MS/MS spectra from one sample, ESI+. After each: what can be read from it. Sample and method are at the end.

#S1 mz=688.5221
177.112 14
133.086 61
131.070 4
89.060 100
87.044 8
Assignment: Ion C34H74NO12+, likely [M+NH4]+ of C34H70O12; structure open. Confidence 0.89. Eluted at 6.9 min.
Peaks:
m/z 87.044 C4H7O2+
m/z 89.060 C4H9O2+
m/z 131.070 C6H11O3+
m/z 133.086 C6H13O3+
m/z 177.112 C8H17O4+
Structure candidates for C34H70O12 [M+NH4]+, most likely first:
CCCCCCCCCCCCOCCOCCOCCOCCOCCOCCOCCOCCOCCOCCOCCO: 0.36
CCCCCCCCCCC(C)OCCOCCOCCOCCOCCOCCOCCOCCOCCOCCOCCO (in silico): 0.04
not listed: 0.60

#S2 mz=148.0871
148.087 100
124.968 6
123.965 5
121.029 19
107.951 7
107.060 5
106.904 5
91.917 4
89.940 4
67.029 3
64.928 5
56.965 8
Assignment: Composition C8H10N3+; not identified further. This scan alone may not settle the call. Eluted at 7.0 min.

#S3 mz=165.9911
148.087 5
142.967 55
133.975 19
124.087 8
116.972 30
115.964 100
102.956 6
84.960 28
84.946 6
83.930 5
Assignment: Likely inorganic or metal-containing ion. Confidence 0.80. Eluted at 7.1 min.

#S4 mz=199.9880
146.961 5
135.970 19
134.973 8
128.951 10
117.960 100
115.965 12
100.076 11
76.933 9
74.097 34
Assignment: Likely inorganic or metal-containing ion. Confidence 0.80. Eluted at 7.1 min.

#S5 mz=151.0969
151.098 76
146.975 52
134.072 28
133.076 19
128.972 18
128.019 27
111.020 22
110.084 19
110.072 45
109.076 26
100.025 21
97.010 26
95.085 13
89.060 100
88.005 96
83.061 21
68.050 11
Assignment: By mass alone: 134.072 C7H8N3+, 110.072 C5H8N3+, 109.076 C6H9N2+, 89.060 C4H9O2+, 83.061 C4H7N2+, 68.050 C4H6N+. No formula scored well. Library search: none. Eluted at 7.0 min.

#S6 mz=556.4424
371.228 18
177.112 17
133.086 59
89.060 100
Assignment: [M+NH4]+ of C28H58O9; probably Octaethylene glycol monododecyl ether, CCCCCCCCCCCCOCCOCCOCCOCCOCCOCCOCCOCCO or a near isomer. Confidence 0.75. Eluted at 6.9 min.
Peaks:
m/z 89.060 C4H9O2+
m/z 133.086 C6H13O3+
m/z 177.112 C8H17O4+
m/z 371.228 C16H35O9+
Structure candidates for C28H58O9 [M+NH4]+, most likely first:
Octaethylene glycol monododecyl ether, CCCCCCCCCCCCOCCOCCOCCOCCOCCOCCOCCOCCO: 0.75
not listed: 0.25

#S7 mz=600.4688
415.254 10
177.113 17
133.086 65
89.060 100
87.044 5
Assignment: [M+NH4]+ of C30H62O10; probably Polidocanol, CCCCCCCCCCCCOCCOCCOCCOCCOCCOCCOCCOCCOCCO or a near isomer. Confidence 0.86. Eluted at 6.9 min.
Peaks:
m/z 87.044 C4H7O2+
m/z 89.060 C4H9O2+
m/z 133.086 C6H13O3+
m/z 177.113 C8H17O4+
m/z 415.254 C18H39O10+
Structure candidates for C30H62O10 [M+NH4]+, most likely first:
Polidocanol, CCCCCCCCCCCCOCCOCCOCCOCCOCCOCCOCCOCCOCCO: 0.86
not listed: 0.14

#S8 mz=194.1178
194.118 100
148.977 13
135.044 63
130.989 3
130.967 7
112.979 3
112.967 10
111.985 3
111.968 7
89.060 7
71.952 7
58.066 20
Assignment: [M]+ of C11H16NO2; best candidate, uncertain: (4-carboxyphenyl)methyl-trimethylazanium, C[N+](C)(C)Cc1ccc(C(=O)O)cc1. Confidence 0.52. Eluted at 7.0 min.
Peaks:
m/z 58.066 C3H8N+
m/z 135.044 C8H7O2+ (loss of C3H9N)
m/z 194.118 C11H16NO2+ precursor
Structure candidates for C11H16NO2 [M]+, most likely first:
(4-carboxyphenyl)methyl-trimethylazanium, C[N+](C)(C)Cc1ccc(C(=O)O)cc1: 0.52
not listed: 0.48

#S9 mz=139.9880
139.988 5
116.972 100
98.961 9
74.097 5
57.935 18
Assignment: Likely inorganic or metal-containing ion. This scan alone may not settle the call. Confidence 0.78. Eluted at 7.1 min.

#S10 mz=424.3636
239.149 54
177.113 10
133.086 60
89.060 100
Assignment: [M+NH4]+ of C22H46O6; probably Laureth-5, CCCCCCCCCCCCOCCOCCOCCOCCOCCO or a near isomer. Confidence 0.78. Eluted at 7.0 min.
Peaks:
m/z 239.149 C10H23O6+
Structure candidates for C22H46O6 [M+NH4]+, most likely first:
Laureth-5, CCCCCCCCCCCCOCCOCCOCCOCCOCCO: 0.49
CCCCCCCCCCC(C)OCCOCCOCCOCCOCCO: 0.17
CCCCCCCCCC(CC)OCCOCCOCCOCCOCCO: 0.09
CCCCCCCC(CCCC)OCCOCCOCCOCCOCCO: 0.04
not listed: 0.21

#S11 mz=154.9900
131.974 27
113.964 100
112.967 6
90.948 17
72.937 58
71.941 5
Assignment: Likely inorganic or metal-containing ion. Confidence 0.80. Eluted at 7.0 min.

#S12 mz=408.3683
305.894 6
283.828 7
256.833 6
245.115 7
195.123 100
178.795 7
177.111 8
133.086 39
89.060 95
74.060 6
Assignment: Tentatively 2-[2-[2-(2-tetradecoxyethoxy)ethoxy]ethoxy]ethanol, CCCCCCCCCCCCCCOCCOCCOCCOCCO or a related isomer (C22H46O5, [M+NH4]+). Confidence 0.62. Eluted at 7.0 min.
Peaks:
m/z 195.123 C8H19O5+
Structure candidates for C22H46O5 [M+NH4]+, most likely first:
2-[2-[2-(2-tetradecoxyethoxy)ethoxy]ethoxy]ethanol, CCCCCCCCCCCCCCOCCOCCOCCOCCO: 0.62
not listed: 0.38

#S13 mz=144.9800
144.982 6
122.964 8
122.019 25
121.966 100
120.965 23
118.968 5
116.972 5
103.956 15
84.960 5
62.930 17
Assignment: Likely inorganic or metal-containing ion. Confidence 0.80. Eluted at 6.9 min.

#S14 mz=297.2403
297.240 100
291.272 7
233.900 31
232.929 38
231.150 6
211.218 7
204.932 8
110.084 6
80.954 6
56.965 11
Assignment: Likely inorganic or metal-containing ion. This scan alone may not settle the call. Confidence 0.78. Eluted at 7.0 min.

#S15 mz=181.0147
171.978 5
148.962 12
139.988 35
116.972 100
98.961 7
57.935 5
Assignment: Likely inorganic or metal-containing ion. Confidence 0.80. Eluted at 6.9 min.

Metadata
Sample origin: Mus musculus
Mass spectrometer: Q Exactive
Preparation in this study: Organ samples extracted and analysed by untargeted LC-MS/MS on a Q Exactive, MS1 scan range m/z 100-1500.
Sample metadata: sex: female
Title: ABX 3D Mouse Plates 22-28
Repository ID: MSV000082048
